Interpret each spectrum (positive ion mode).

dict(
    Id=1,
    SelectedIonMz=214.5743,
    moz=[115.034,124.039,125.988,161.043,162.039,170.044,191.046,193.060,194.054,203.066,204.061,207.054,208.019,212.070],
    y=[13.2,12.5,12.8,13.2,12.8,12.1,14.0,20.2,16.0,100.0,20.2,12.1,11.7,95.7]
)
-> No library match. No confident formula. tR 9.3 min.

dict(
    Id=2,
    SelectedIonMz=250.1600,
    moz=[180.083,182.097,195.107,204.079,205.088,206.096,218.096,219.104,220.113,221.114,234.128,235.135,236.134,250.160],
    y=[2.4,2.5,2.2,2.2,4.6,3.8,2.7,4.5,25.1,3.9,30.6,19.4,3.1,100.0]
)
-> C18H20N+; most likely C18H19N as [M+H]+. No structure assigned. This scan alone may not settle the call. Estimated probability 0.75. tR 9.4 min.
Peak formulas, by exact mass: 182.097 = C13H12N+ loss of C5H8; 206.096 = C15H12N+ loss of C3H8; 220.113 = C16H14N+ loss of C2H6; 234.128 = C17H16N+ loss of CH4; 250.160 = precursor

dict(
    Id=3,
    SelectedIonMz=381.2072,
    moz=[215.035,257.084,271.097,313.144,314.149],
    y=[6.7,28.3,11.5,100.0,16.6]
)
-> C24H29O4+; most likely C24H28O4 as [M+H]+. No structure assigned. This scan alone may not settle the call. Estimated probability 0.75. tR 9.4 min.
Structure candidates for C24H28O4 [M+H]+, most likely first: Ponfolin, C=CC(C)(C)Oc1c2c(c(C(C)(C)C=C)c3oc(=O)ccc13)OC(C)(C)C=C2: 0.13; not listed: 0.87
Peak formulas, by exact mass: 215.035 = C12H7O4+; 271.097 = C16H15O4+; 313.144 = C19H21O4+ loss of C5H8

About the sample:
Species: Citrus sinensis
Instrument: maXis 4G
Preparation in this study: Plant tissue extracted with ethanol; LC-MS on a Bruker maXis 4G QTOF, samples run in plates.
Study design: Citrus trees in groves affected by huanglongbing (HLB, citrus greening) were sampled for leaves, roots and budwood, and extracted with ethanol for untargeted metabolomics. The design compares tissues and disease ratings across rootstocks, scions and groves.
Run details: material: Roots; strain: Hamlin; genotype: rootstock: Swingle; hlb disease rating: 3
Data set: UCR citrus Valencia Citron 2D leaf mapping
